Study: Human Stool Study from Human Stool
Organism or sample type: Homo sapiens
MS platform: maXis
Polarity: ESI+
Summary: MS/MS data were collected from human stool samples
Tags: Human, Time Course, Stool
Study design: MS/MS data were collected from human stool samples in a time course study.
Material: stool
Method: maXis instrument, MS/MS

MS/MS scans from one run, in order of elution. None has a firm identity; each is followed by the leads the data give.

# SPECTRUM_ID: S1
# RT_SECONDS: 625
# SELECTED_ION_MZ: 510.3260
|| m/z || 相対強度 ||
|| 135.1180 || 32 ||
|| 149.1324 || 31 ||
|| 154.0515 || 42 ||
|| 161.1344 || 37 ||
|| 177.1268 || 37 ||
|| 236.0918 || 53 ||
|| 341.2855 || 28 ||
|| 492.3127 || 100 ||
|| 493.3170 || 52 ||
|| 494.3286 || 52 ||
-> Losses from the precursor: H2O to 492.3127. Small ions: 149.1324 C11H17+. Candidate ion formulas, none certain: C28H48NO5S+ (91% of fragment height).

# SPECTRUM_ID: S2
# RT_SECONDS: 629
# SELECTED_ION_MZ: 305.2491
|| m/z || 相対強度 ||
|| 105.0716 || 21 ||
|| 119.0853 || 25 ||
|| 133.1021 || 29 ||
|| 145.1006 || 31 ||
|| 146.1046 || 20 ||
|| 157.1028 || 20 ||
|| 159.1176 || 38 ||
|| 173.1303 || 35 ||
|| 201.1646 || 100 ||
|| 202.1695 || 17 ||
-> Ion formula probably C20H33O2+. This scan alone may not settle the call.

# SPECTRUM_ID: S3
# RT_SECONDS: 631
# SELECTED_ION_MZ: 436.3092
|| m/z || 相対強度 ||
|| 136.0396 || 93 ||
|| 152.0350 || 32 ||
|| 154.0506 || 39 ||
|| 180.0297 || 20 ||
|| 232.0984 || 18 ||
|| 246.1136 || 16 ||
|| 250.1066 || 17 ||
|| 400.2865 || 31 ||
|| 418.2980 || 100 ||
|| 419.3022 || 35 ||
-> Losses from the precursor: H2O to 418.2980, 2 H2O to 400.2865.

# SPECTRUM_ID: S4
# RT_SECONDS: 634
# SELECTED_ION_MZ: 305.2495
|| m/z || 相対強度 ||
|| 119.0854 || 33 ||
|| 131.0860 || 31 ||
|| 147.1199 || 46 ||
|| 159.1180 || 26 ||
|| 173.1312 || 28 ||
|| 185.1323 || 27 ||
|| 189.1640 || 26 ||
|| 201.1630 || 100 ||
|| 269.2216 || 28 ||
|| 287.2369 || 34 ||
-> Losses from the precursor: H2O to 287.2369. Small ions: 119.0854 C9H11+.

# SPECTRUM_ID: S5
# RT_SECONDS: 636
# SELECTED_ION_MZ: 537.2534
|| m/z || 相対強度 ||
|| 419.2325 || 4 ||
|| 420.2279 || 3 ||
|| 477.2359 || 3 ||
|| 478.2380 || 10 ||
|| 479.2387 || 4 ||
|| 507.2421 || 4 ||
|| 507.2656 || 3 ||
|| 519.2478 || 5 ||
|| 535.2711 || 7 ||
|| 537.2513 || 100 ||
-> Losses from the precursor: CH2O to 507.2421.

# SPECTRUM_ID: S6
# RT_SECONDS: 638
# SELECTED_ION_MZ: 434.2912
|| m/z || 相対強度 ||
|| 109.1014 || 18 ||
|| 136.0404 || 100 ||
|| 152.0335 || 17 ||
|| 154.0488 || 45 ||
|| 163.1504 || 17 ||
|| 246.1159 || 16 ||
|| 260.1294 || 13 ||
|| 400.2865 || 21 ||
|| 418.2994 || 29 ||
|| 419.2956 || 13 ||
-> Ion formula probably C25H40NO5+. This scan alone may not settle the call.

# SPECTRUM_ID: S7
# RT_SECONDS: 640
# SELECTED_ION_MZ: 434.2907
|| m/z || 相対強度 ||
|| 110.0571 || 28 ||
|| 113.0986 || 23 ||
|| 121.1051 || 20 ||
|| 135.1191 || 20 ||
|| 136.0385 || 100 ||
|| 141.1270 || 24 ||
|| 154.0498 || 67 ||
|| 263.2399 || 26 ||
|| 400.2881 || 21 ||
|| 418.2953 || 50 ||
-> Ion formula probably C25H40NO5+. This scan alone may not settle the call.

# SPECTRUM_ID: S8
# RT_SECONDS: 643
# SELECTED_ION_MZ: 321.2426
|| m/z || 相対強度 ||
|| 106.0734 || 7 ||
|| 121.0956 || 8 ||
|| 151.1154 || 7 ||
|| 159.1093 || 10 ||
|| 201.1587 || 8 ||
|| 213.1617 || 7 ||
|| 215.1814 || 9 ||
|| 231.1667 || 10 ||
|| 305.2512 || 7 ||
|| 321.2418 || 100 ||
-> Ion formula probably C20H33O3+.

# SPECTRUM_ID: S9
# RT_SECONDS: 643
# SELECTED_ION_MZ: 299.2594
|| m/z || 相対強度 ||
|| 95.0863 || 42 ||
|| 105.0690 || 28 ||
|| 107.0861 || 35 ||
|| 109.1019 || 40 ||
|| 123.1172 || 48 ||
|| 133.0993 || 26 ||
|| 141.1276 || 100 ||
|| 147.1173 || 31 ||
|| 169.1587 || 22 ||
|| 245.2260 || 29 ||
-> Tentatively 10-Oxooctadecanoic acid, CCCCCCCCC(=O)CCCCCCCCC(=O)O (C18H34O3, [M+H]+). This scan alone may not settle the call.
Candidates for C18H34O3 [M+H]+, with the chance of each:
10-Oxooctadecanoic acid, CCCCCCCCC(=O)CCCCCCCCC(=O)O (0.57)
FA 18:1+1O, CCCCCCCCC1OC1CCCCCCCC(=O)O (0.03)
something else (0.40)
Peaks:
95.0863 C7H11+
105.0690 C8H9+ loss of C10H26O3
107.0861 C8H11+ loss of C10H24O3
109.1019 C8H13+ loss of C10H22O3
123.1172 C9H15+ loss of C9H20O3
133.0993 C10H13+ loss of C8H22O3
141.1276 C9H17O+ loss of C9H18O2
147.1173 C11H15+ loss of C7H20O3
169.1587 C11H21O+ loss of C7H14O2
245.2260 C18H29+ loss of 3 H2O

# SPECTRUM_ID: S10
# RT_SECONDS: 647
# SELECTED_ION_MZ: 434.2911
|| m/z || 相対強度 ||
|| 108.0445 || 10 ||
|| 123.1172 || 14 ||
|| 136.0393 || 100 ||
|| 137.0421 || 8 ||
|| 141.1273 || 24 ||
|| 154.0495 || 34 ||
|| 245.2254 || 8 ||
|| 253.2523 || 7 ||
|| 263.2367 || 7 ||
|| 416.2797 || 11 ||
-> C25H40NO5+; most likely C25H39NO5 as [M+H]+. No structure assigned. Likely class: Benzene and substituted derivatives. This scan alone may not settle the call.
Peaks:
108.0445 C6H6NO+
123.1172 C9H15+
136.0393 C7H6NO2+
141.1273 C9H17O+
154.0495 C7H8NO3+
245.2254 C18H29+ loss of C7H11NO5
253.2523 C17H33O+ loss of C8H7NO4
263.2367 C18H31O+ loss of C7H9NO4
416.2797 C25H38NO4+ loss of H2O

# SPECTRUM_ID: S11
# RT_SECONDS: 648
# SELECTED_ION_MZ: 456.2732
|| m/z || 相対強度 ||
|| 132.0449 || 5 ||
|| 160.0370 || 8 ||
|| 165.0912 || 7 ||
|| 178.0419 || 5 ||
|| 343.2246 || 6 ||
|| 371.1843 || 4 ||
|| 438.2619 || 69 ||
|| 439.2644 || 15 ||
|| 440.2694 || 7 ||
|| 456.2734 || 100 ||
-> C25H39NNaO5+; most likely C25H39NO5 as [M+Na]+. No structure assigned. This ion alone may not settle the call.
Peaks:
132.0449 C8H6NO+
165.0912 C10H13O2+
438.2619 C25H37NNaO4+ loss of H2O
456.2734 C25H39NNaO5+ precursor

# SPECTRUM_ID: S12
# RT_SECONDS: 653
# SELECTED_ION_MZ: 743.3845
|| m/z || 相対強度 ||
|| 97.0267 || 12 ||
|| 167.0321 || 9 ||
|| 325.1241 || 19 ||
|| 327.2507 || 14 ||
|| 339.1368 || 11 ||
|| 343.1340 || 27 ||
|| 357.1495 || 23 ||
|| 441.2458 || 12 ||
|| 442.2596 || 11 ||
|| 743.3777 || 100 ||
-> Unknown.

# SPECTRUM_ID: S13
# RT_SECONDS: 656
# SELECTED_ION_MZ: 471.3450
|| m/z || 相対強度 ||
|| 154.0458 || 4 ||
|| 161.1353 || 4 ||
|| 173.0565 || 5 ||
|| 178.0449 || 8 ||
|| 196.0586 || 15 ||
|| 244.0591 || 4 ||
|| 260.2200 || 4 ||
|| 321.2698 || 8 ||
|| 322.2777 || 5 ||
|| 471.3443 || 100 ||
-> Ion formula C30H47O4+; adduct and structure open. This scan alone may not settle the call.

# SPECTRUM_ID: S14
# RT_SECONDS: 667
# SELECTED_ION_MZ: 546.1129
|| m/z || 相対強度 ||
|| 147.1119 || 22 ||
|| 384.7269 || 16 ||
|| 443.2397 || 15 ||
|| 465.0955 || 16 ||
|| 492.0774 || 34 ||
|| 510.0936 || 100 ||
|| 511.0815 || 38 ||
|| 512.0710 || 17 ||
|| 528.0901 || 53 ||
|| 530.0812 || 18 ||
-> Losses from the precursor: 2 H2O to 510.0936, 3 H2O to 492.0774.

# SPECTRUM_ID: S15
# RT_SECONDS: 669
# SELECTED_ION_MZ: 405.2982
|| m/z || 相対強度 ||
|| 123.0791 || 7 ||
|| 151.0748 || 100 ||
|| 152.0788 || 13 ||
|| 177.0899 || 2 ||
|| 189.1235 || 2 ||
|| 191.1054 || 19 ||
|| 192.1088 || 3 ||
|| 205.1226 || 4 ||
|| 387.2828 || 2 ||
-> Likely 11'-Carboxy-gamma-chromanol, Cc1c(O)cc2c(c1C)OC(C)(CCCC(C)CCCC(C)CCC(=O)O)CC2 or a close isomer (C25H40O4, [M+H]+). Likely class: Prenol lipids.
Candidates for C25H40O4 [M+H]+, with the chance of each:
11'-Carboxy-gamma-chromanol, Cc1c(O)cc2c(c1C)OC(C)(CCCC(C)CCCC(C)CCC(=O)O)CC2 (0.71)
something else (0.29)
Peaks:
123.0791 C8H11O+
151.0748 C9H11O2+
191.1054 C12H15O2+

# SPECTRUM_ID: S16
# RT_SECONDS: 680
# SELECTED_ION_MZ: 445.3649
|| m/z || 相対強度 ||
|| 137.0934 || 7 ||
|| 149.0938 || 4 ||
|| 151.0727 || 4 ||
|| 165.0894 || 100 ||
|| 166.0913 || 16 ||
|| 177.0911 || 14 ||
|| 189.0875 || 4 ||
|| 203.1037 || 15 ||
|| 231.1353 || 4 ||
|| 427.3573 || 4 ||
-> Ion formula probably C29H49O3+. Likely class: Prenol lipids.
Candidates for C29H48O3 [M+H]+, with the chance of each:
Cc1c(C)c2c(c(C)c1O)CC(=O)C(C)(CCCC(C)CCCC(C)CCCC(C)C)O2 (0.30)
Cc1c(C)c2c(c(C=O)c1O)CCC(C)(CCCC(C)CCCC(C)CCCC(C)C)O2 (0.08)
CC(=CCc1c(C)c(O)c(C)c(C)c1O)C(=O)CCC(C)CCCC(C)CCCC(C)C (0.07)
something else (0.55)
Peaks:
149.0938 C10H13O+
165.0894 C10H13O2+
177.0911 C11H13O2+
203.1037 C13H15O2+
427.3573 C29H47O2+ loss of H2O

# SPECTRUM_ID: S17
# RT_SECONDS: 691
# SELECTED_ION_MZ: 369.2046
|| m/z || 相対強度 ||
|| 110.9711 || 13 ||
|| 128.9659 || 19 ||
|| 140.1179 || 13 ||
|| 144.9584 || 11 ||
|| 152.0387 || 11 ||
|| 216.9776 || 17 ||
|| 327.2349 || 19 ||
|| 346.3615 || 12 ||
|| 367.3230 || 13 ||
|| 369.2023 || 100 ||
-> Ion formula probably C18H34NaO4S+. This ion alone may not settle the call. Much of the strong signal is not assigned to this ion.

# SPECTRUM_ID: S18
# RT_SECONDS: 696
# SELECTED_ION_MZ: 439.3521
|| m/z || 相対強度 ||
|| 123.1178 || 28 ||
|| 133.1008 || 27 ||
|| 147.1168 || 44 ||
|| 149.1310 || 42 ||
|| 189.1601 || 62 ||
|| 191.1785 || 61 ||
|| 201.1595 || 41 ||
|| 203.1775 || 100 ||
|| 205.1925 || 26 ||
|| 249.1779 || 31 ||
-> C30H47O2+; most likely C30H48O3 as [M+H-H2O]+. No structure assigned. This scan alone may not settle the call.
Candidates, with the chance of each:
Oleanolic acid, CC1(C)CCC2(C(=O)O)CCC3(C)C(=CCC4C5(C)CCC(O)C(C)(C)C5CCC43C)C2C1 as [M+H-H2O]+ (0.19)
Katonic acid, CC1(C(=O)O)CCC2(C)CCC3(C)C(=CCC4C5(C)CCC(O)C(C)(C)C5CCC43C)C2C1 as [M+H-H2O]+ (0.10)
Betulinic Acid, C=C(C)C1CCC2(C(=O)O)CCC3(C)C(CCC4C5(C)CCC(O)C(C)(C)C5CCC43C)C12 as [M+H-H2O]+ (0.07)
Ursolic acid, CC1CCC2(C(=O)O)CCC3(C)C(=CCC4C5(C)CCC(O)C(C)(C)C5CCC43C)C2C1C as [M+H-H2O]+ (0.07)
CC1(C)CCC2(C(=O)O)CCC3(C)C(=CCC4C5(C)CC=CC(C)(C)C5CCC43C)C2C1 as [M+H]+ (0.07)
something else (0.50)
Peaks:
133.1008 C10H13+
147.1168 C11H15+
149.1310 C11H17+
191.1785 C14H23+
203.1775 C15H23+
205.1925 C15H25+

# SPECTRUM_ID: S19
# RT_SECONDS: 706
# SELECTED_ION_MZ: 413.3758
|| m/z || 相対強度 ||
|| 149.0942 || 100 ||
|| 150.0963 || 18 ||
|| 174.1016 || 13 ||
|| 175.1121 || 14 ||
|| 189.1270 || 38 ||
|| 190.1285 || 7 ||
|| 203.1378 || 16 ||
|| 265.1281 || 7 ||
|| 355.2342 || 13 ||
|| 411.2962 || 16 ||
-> Ion formula probably C29H49O+.
Peaks:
149.0942 C10H13O+
175.1121 C12H15O+
189.1270 C13H17O+

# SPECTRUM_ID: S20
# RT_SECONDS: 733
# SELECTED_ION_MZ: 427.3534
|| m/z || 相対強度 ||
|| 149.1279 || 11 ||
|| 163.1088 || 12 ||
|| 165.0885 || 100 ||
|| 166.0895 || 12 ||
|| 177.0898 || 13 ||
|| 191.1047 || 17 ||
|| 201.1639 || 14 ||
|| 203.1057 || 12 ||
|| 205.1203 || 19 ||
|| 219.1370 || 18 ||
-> Ion formula probably C29H47O2+. Much of the strong signal is not assigned to this ion.

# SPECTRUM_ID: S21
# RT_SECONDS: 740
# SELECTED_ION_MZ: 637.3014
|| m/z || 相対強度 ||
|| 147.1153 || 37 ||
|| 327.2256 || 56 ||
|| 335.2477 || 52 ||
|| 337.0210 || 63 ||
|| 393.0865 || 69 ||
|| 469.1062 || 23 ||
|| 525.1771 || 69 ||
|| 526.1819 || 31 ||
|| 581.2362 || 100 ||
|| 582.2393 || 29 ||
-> Losses from the precursor: C4H8 to 581.2362. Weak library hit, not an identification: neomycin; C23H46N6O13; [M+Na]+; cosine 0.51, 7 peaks.

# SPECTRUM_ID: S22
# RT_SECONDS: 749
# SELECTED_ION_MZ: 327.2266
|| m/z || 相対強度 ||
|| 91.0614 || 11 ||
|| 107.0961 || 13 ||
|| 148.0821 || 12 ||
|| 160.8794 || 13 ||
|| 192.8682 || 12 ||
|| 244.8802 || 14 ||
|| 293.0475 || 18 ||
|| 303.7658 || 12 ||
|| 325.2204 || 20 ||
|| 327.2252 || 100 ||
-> Ion formula probably C20H32NaO2+. This scan alone may not settle the call. Much of the strong signal is not assigned to this ion.

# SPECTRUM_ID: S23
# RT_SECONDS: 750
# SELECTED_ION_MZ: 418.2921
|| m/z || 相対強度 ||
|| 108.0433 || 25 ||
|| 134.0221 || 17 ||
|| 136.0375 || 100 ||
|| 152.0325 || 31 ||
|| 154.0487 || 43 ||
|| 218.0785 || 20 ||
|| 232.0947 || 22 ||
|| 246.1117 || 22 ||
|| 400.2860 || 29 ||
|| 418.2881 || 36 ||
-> A weak lead: FA 18:1 amide of 5-aminosalicylic acid, C25H39NO4, [M+H]+.
Peaks:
108.0433 C6H6NO+
134.0221 C7H4NO2+
136.0375 C7H6NO2+
152.0325 C7H6NO3+
154.0487 C7H8NO3+
218.0785 C12H12NO3+
232.0947 C13H14NO3+ loss of C12H26O
246.1117 C14H16NO3+ loss of C11H24O
400.2860 C25H38NO3+ loss of H2O
418.2881 C25H40NO4+ precursor

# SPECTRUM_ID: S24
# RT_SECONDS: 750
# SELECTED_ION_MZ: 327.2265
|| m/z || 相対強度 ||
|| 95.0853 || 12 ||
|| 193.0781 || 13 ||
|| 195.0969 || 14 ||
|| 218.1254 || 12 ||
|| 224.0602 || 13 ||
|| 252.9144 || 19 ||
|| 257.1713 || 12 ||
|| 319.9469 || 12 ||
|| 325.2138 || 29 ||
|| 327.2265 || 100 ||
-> Ion formula probably C20H32NaO2+. This scan alone may not settle the call. Much of the strong signal is not assigned to this ion.

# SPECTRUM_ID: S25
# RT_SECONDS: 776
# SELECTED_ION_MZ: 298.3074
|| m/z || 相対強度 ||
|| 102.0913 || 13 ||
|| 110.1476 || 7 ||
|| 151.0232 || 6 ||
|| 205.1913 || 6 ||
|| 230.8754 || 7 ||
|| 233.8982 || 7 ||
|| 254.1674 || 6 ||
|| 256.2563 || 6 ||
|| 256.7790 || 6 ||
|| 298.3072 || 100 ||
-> Ion formula probably C19H40NO+. This scan alone may not settle the call.

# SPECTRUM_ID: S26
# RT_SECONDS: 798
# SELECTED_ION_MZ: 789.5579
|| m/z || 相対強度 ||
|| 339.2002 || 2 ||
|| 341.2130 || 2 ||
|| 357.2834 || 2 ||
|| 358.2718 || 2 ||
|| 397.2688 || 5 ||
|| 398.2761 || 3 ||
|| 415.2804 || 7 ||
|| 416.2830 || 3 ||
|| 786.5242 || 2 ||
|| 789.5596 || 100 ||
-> Ion formula probably C48H78NaO7+. This scan alone may not settle the call.

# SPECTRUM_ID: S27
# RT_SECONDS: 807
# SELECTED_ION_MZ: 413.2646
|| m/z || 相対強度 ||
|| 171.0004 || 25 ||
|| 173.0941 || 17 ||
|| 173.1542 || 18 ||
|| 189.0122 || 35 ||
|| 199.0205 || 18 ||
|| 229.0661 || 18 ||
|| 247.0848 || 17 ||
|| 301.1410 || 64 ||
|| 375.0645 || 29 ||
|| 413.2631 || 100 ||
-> Ion formula probably C24H38NaO4+. Much of the strong signal is not assigned to this ion.

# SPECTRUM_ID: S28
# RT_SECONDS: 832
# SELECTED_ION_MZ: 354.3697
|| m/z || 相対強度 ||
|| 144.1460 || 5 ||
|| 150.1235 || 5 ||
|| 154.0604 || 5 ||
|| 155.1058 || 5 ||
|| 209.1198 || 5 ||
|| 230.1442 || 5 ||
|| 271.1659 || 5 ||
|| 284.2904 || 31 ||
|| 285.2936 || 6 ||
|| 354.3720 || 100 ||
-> Ion formula C23H48NO+; adduct and structure open. This scan alone may not settle the call.

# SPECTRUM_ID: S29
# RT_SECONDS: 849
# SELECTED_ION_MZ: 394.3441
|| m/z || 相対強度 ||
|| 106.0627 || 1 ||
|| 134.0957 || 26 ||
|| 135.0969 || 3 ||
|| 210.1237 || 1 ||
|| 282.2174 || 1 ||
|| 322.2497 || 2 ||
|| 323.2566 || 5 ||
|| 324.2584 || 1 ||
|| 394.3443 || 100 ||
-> [M+H]+ of C28H43N, probably DODPA, CC(C)(C)CC(C)(C)c1ccc(Nc2ccc(C(C)(C)CC(C)(C)C)cc2)cc1. Likely class: Benzene and substituted derivatives.
Candidates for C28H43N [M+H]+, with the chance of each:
DODPA, CC(C)(C)CC(C)(C)c1ccc(Nc2ccc(C(C)(C)CC(C)(C)C)cc2)cc1 (0.71)
CCCCCC(C)(C)c1ccc(Nc2ccc(C(C)(C)CCCCC)cc2)cc1 (0.12)
CCC(C)(C)C(C)(C)c1ccc(Nc2ccc(C(C)(C)C(C)(C)CC)cc2)cc1 (0.04)
something else (0.13)
Peaks:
134.0957 C9H12N+
322.2497 C23H32N+ from *C(C)(C)c1ccc(Nc2ccc(C(C)(C)CC(C)(C)C)cc2)cc1
394.3443 C28H44N+ precursor

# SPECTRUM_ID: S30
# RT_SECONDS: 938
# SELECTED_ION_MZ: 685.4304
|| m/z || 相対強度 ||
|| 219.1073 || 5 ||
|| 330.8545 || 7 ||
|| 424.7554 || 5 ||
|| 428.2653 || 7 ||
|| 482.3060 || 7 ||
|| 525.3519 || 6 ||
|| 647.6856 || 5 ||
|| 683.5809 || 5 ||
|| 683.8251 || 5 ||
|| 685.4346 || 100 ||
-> Ion formula probably C42H63NaO4P+. This ion alone may not settle the call.

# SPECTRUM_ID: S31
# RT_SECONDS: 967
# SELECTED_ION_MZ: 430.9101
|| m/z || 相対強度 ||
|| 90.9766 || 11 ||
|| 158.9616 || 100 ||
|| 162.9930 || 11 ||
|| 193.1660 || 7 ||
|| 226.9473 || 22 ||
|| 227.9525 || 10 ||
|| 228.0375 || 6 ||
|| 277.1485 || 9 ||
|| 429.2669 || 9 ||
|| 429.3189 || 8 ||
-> Reads as inorganic or metal-containing ion. This scan alone may not settle the call.

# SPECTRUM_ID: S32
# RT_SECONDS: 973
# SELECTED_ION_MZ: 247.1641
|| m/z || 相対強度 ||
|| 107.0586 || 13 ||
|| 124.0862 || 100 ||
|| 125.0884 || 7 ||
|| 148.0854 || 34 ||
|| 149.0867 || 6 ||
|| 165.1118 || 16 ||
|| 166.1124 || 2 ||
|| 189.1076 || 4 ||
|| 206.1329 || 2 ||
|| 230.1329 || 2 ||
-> Ion formula probably C12H19N6+.
Peaks:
107.0586 C6H7N2+ loss of C6H12N4
124.0862 C6H10N3+ loss of C6H9N3
148.0854 C8H10N3+ loss of C4H9N3
165.1118 C8H13N4+ loss of C4H6N2

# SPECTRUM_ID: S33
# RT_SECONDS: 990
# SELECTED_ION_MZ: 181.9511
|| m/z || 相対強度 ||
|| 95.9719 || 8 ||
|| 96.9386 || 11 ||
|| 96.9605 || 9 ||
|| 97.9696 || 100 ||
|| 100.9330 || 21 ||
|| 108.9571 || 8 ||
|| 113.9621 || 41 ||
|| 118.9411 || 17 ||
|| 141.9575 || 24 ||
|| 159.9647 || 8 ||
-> Reads as inorganic or metal-containing ion.
